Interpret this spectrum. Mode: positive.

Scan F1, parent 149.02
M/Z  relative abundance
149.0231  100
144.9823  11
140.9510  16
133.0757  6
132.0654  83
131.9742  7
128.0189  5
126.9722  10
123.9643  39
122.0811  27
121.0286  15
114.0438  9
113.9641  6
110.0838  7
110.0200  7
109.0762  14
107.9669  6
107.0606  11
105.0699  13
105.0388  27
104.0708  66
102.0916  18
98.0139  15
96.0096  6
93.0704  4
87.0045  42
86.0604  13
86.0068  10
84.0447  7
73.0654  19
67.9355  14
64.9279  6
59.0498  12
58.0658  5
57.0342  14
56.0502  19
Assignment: Low-mass fragments fit 57.0342 C3H5O+. RT = 21.9 min

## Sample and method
Sample origin: Nostoc punctiforme
Mass spectrometer: Q Exactive
Preparation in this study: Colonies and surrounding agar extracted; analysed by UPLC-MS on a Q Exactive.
Strain: ATCC 29133 (PCC 73102)
Genotype: pks2 knockout
Extract: colony and surrounding agar
Medium: BG110 agar (no nitrogen)
Project: Nostoc punctiforme ATCC 29133
Accession: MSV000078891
